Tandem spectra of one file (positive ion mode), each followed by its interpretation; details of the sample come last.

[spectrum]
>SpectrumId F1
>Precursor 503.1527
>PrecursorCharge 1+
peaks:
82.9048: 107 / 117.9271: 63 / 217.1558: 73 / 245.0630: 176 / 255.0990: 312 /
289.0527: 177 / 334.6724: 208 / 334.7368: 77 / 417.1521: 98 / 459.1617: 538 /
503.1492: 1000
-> Losses from the precursor: CO2 to 459.1617, C3H2O3 to 417.1521. No formula scored well. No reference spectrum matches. tR 366 s.

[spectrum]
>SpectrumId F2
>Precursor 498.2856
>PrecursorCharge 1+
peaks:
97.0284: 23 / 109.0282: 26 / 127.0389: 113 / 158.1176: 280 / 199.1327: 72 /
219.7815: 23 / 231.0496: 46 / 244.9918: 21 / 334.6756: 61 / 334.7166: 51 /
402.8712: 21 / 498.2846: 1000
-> Formula candidates: C24H45NNaO6S+ (70% of fragment height). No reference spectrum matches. tR 372 s.

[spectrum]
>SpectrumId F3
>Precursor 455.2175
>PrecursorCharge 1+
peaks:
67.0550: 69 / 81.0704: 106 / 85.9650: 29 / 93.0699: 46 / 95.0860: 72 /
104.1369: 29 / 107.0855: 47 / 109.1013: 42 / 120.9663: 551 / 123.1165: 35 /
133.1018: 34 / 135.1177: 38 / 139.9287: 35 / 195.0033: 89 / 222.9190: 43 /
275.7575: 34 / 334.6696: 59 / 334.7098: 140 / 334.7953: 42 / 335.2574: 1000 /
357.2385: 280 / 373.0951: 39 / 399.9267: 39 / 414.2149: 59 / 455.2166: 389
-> C21H37NaO7P+; most likely C21H37O7P as [M+Na]+. No structure assigned. Class: Glycerophospholipids. tR 381 s.
Fragment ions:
  455.2166: C21H37NaO7P+ precursor
  335.2574: C19H36NaO3+ (C2HO4P lost)
  195.0033: C3H9NaO6P+
  109.1013: C8H13+
  107.0855: C8H11+
  95.0860: C7H11+
  93.0699: C7H9+
  81.0704: C6H9+
  67.0550: C5H7+

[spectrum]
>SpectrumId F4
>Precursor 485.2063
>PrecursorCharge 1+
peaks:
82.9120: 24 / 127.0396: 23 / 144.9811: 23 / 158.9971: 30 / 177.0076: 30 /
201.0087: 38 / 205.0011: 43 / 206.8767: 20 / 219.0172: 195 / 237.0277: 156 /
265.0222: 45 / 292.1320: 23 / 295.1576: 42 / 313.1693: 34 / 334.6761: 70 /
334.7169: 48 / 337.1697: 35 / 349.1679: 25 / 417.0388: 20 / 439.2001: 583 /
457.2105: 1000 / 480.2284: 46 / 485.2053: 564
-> Losses from the precursor: CO to 457.2105, CH2O2 to 439.2001. Formula candidates: C21H33N4O7S+ (85% of fragment height). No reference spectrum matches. tR 392 s.

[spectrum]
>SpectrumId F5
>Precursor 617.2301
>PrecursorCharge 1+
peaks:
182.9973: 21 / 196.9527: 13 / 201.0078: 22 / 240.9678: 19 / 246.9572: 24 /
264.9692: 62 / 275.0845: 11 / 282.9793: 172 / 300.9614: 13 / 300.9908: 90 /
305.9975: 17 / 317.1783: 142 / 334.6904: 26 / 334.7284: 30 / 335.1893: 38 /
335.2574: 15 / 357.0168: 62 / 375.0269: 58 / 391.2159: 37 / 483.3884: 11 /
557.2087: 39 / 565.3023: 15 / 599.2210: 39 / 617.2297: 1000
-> Losses from the precursor: H2O to 599.2210, C2H4O2 to 557.2087. No formula scored well. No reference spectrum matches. tR 401 s.

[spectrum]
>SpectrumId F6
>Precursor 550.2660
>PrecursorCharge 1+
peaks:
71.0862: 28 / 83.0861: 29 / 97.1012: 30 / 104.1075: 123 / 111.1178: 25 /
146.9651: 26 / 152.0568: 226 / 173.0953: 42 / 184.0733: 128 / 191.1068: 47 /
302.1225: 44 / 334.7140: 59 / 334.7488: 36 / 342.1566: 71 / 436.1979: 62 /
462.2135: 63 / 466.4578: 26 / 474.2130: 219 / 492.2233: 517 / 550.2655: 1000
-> Low-mass fragments fit 104.1075 C5H14NO+, 97.1012 C7H13+, 83.0861 C6H11+, 71.0862 C5H11+. Commonly read as 104.1075 (choline), though other structures fit. No formula scored well. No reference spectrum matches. tR 404 s.

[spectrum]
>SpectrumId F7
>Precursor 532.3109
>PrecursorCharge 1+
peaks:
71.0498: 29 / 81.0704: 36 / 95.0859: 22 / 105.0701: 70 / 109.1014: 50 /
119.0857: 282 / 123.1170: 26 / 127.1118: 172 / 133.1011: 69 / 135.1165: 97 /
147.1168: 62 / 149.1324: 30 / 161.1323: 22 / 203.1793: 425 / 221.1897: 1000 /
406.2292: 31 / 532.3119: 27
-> Ion formula probably C26H46NO10+. tR 413 s.
Fragment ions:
  532.3119: C26H46NO10+ precursor
  221.1897: C15H25O+
  203.1793: C15H23+
  147.1168: C11H15+
  135.1165: C10H15+
  133.1011: C10H13+
  127.1118: C8H15O+
  119.0857: C9H11+
  109.1014: C8H13+
  105.0701: C8H9+

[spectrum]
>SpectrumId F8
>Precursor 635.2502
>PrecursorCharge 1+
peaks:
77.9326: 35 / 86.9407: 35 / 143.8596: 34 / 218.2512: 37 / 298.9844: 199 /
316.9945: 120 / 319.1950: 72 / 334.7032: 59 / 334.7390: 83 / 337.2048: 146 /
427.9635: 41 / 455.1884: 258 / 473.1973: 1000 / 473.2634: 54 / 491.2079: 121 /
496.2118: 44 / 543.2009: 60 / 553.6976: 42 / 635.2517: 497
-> Losses from the precursor: C6H10O5 to 473.1973, C6H12O6 to 455.1884. No formula scored well. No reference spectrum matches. tR 427 s.

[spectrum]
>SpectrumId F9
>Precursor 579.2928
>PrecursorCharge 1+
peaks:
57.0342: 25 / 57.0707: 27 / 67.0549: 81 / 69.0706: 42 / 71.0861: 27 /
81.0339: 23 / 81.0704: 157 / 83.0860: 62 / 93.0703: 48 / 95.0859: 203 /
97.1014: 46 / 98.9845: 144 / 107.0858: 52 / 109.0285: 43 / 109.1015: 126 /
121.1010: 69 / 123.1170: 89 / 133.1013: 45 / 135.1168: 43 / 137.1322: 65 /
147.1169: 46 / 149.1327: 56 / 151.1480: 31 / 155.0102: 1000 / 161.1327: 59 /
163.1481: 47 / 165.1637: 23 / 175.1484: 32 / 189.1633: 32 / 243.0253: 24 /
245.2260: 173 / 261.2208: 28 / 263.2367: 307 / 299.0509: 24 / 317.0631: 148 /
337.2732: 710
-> Ion formula probably C27H48O11P+. Class: Glycerophospholipids. tR 509 s.
Fragment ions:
  337.2732: C21H37O3+
  317.0631: C9H18O10P+
  263.2367: C18H31O+
  245.2260: C18H29+
  163.1481: C12H19+
  161.1327: C12H17+
  155.0102: C3H8O5P+
  149.1327: C11H17+
  147.1169: C11H15+
  137.1322: C10H17+
  135.1168: C10H15+
  133.1013: C10H13+
  123.1170: C9H15+
  121.1010: C9H13+
  109.1015: C8H13+
  109.0285: C6H5O2+
  107.0858: C8H11+
  98.9845: H4O4P+
  97.1014: C7H13+
  95.0859: C7H11+
  93.0703: C7H9+
  83.0860: C6H11+
  81.0704: C6H9+
  69.0706: C5H9+
  67.0549: C5H7+

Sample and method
Sample origin: Matricaria chamomilla var. recutita
Acquired on: Orbitrap Fusion
Material: flower
Setting: botanical garden, adult live plants
Title: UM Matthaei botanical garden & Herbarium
Tags: Plant peptides
